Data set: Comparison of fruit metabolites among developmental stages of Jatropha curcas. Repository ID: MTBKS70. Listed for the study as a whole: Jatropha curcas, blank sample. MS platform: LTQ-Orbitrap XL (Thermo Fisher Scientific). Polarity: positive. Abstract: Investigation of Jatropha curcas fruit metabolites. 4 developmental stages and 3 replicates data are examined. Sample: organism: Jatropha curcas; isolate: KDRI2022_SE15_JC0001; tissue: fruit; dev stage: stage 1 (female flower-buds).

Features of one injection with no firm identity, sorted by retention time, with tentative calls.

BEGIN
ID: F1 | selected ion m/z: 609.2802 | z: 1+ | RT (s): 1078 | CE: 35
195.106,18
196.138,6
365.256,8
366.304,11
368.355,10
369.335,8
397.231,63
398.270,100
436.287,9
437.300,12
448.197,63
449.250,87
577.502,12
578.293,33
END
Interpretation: Tentative composition C33H41N2O9+. This scan alone may not settle the call.

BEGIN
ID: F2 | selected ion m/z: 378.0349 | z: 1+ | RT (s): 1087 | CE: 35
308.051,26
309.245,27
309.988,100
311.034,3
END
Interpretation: Reads as inorganic or metal-containing ion. This scan alone may not settle the call. Estimated probability 0.78.

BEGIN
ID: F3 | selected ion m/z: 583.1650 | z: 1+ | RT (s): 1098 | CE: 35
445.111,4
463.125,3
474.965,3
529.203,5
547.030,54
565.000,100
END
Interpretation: Tentative composition C26H31O15+. This ion alone may not settle the call. Much of the strong signal is not assigned to this ion.

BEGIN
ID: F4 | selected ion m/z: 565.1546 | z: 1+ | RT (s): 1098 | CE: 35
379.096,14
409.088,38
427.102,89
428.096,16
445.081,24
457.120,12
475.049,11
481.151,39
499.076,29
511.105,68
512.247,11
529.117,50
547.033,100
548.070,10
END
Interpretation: Tentative composition C26H29O14+. This scan alone may not settle the call. Much of the strong signal is not assigned to this ion.

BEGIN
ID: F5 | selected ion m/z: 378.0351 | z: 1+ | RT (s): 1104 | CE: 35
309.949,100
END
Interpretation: Reads as inorganic or metal-containing ion. This scan alone may not settle the call. Estimated probability 0.78.

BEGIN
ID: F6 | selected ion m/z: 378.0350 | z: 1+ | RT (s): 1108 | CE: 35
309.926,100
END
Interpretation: Reads as inorganic or metal-containing ion. This scan alone may not settle the call. Estimated probability 0.78.

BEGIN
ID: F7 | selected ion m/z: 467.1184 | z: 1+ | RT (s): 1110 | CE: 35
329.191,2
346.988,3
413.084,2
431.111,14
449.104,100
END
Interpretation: Tentative composition C21H23O12+. This ion alone may not settle the call. Estimated probability 0.71.
Peak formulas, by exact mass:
  449.104 C21H21O11+ loss of H2O

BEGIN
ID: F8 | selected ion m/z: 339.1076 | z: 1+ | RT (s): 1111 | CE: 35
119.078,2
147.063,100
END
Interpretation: Reads as siloxane background ion. Estimated probability 0.95.

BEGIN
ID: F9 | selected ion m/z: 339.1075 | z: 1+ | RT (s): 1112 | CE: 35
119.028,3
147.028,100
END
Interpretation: Reads as siloxane background ion. This scan alone may not settle the call. Estimated probability 0.93.

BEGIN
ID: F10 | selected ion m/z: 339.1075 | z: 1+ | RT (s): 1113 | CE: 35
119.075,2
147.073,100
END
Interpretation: Reads as siloxane background ion. This scan alone may not settle the call. Estimated probability 0.93.

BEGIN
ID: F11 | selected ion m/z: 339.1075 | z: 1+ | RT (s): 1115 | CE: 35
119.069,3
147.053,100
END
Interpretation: Reads as siloxane background ion. This scan alone may not settle the call. Estimated probability 0.93.

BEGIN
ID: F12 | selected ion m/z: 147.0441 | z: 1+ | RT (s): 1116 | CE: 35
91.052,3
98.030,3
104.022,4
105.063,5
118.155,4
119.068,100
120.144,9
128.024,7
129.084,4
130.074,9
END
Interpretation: Tentative composition C9H7O2+. This scan alone may not settle the call. Much of the strong signal is not assigned to this ion.

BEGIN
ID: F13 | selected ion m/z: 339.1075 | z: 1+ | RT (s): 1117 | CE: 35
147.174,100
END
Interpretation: Reads as siloxane background ion. This scan alone may not settle the call. Estimated probability 0.93.

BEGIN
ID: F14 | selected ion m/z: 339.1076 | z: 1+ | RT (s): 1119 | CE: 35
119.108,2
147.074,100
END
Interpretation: Reads as siloxane background ion. This scan alone may not settle the call. Estimated probability 0.93.

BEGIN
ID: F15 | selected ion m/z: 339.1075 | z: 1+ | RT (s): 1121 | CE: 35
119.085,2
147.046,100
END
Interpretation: Reads as siloxane background ion. This scan alone may not settle the call. Estimated probability 0.93.

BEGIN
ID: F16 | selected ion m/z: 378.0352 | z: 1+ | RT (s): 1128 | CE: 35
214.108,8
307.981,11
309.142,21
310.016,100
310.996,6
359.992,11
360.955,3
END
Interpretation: Reads as inorganic or metal-containing ion. This scan alone may not settle the call. Estimated probability 0.78.

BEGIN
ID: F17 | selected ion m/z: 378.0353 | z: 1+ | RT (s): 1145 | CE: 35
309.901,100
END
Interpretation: Reads as inorganic or metal-containing ion. This scan alone may not settle the call. Estimated probability 0.78.

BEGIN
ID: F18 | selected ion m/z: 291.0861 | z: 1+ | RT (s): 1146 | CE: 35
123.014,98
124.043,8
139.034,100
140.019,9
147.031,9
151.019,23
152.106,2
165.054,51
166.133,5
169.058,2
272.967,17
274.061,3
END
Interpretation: Tentative composition C15H15O6+. This scan alone may not settle the call. Much of the strong signal is not assigned to this ion.

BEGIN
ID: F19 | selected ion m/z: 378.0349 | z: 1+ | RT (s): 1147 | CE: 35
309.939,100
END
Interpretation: Reads as inorganic or metal-containing ion. This scan alone may not settle the call. Estimated probability 0.78.

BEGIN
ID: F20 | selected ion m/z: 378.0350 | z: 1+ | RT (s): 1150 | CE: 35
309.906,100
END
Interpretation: Reads as inorganic or metal-containing ion. This scan alone may not settle the call. Estimated probability 0.78.

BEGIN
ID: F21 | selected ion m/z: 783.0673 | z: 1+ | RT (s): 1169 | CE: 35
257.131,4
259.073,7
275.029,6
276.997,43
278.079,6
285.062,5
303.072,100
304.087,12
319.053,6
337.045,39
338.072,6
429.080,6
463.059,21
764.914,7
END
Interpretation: Tentative composition C34H23O22+. This scan alone may not settle the call.

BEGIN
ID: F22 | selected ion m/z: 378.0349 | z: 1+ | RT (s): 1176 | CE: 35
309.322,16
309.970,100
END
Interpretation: Reads as inorganic or metal-containing ion. This scan alone may not settle the call. Estimated probability 0.78.

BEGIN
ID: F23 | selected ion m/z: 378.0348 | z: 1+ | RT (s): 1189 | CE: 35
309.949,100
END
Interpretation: Reads as inorganic or metal-containing ion. This scan alone may not settle the call. Estimated probability 0.78.

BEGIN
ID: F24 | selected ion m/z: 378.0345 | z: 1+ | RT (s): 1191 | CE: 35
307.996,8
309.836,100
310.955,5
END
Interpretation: Reads as inorganic or metal-containing ion. This scan alone may not settle the call. Estimated probability 0.78.

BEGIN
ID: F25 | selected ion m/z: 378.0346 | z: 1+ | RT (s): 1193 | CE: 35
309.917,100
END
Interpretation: Reads as inorganic or metal-containing ion. This scan alone may not settle the call. Estimated probability 0.78.

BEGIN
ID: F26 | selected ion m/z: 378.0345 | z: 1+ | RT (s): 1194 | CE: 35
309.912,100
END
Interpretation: Reads as inorganic or metal-containing ion. This scan alone may not settle the call. Estimated probability 0.78.

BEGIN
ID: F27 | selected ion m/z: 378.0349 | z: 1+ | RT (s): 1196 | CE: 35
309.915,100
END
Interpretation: Reads as inorganic or metal-containing ion. This scan alone may not settle the call. Estimated probability 0.78.

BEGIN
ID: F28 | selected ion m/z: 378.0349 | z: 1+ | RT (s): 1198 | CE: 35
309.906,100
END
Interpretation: Reads as inorganic or metal-containing ion. This scan alone may not settle the call. Estimated probability 0.78.

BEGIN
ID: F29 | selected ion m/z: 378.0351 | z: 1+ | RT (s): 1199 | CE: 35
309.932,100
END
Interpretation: Reads as inorganic or metal-containing ion. This scan alone may not settle the call. Estimated probability 0.78.
